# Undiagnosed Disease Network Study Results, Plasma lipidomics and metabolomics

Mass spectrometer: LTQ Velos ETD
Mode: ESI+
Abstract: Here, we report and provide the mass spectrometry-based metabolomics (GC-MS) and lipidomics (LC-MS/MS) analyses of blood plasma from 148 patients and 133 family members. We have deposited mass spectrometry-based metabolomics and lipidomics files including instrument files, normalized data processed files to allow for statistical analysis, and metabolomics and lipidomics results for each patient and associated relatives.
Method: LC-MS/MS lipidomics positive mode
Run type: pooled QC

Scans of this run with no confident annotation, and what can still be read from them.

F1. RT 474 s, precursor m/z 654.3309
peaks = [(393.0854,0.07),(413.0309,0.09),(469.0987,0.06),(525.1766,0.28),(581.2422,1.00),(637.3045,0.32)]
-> Best ion formula, uncertain: C33H54NO8P2+.
Assigned peaks: m/z 393.0854 C15H23O8P2+; m/z 581.2422 C29H43O8P2+ (loss of C4H11N); m/z 637.3045 C33H51O8P2+ (loss of NH3)
Structure candidates for C33H50O8P2 [M+NH4]+, most likely first: 0.33 CC(C)(C)c1ccc(OP2(=O)OCC3(CO2)COP(=O)(Oc2ccc(C(C)(C)C)cc2C(C)(C)C)OC3)c(C(C)(C)C)c1; 0.67 something else

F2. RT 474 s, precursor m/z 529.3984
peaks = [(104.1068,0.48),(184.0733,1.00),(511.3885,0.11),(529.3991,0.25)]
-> Losses from the precursor: H2O to 511.3885. Formula candidates: C32H53N2O4+ (score 0.82, explains 90%); C25H58N2O7P+ (score 0.15, explains 100%). The first would be C32H52N2O4 as [M+H]+. If C32H53N2O4+: assigned ions: 511.3885 C32H51N2O3+, 104.1068 C5H14NO+.

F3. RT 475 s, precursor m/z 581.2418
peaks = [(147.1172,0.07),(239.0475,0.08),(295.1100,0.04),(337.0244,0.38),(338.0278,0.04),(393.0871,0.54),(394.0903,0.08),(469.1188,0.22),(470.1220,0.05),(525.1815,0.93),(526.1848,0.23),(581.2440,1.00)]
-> Losses from the precursor: C4H8 to 525.1815. Low-mass fragments fit 147.1172 C11H15+.

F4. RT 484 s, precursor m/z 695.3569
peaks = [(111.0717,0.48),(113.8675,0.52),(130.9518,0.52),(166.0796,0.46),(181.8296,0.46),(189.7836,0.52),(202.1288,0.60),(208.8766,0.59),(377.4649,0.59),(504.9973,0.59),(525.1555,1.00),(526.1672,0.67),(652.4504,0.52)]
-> Best ion formula, uncertain: C35H57N2O8P2+. This ion alone may not settle the call.

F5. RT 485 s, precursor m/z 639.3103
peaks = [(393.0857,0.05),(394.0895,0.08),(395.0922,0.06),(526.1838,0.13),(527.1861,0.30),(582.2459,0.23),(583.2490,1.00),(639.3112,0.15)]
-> Losses from the precursor: C4H8 to 583.2490. Formula candidates: C31H47N2O12+ (score 0.11, explains 67%).

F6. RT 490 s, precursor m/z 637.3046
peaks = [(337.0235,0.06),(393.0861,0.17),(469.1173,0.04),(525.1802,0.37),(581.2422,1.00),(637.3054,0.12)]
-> Best ion formula, uncertain: C33H51O8P2+. This ion alone may not settle the call.
Assigned peaks: m/z 337.0235 C11H15O8P2+; m/z 393.0861 C15H23O8P2+; m/z 469.1173 C21H27O8P2+; m/z 525.1802 C25H35O8P2+; m/z 581.2422 C29H43O8P2+ (loss of C4H8); m/z 637.3054 C33H51O8P2+ precursor

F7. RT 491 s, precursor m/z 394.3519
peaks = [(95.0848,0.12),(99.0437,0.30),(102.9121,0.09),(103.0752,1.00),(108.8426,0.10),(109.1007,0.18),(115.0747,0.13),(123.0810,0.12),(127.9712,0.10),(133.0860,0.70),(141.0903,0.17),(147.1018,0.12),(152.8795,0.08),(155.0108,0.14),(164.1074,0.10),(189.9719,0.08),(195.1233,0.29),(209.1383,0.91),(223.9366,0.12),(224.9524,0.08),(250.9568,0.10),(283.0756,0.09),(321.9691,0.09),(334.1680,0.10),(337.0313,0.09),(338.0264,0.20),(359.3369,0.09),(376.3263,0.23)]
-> Best ion formula, uncertain: C21H48NO5+.
Assigned peaks: m/z 95.0848 C7H11+; m/z 99.0437 C5H7O2+; m/z 103.0752 C5H11O2+; m/z 109.1007 C8H13+; m/z 115.0747 C6H11O2+; m/z 123.0810 C8H11O+; m/z 141.0903 C8H13O2+; m/z 147.1018 C7H15O3+; m/z 195.1233 C8H19O5+; m/z 209.1383 C9H21O5+
Structure candidates for C21H44O5 [M+NH4]+, most likely first: 0.13 2-[2-[2-(2-tridecoxyethoxy)ethoxy]ethoxy]ethanol, CCCCCCCCCCCCCOCCOCCOCCOCCO; 0.05 1-[2-[2-[2-(2-methoxyethoxy)ethoxy]ethoxy]ethoxy]dodecane, CCCCCCCCCCCCOCCOCCOCCOCCOC; 0.82 something else

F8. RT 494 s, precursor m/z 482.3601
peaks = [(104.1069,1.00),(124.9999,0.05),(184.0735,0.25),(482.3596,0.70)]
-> Likely the lipid LPC O-16:0 (C24H52NO6P, [M+H]+).
Assigned peaks: m/z 104.1069 C5H14NO+; m/z 124.9999 C2H6O4P+; m/z 184.0735 C5H15NO4P+; m/z 482.3596 C24H53NO6P+ precursor
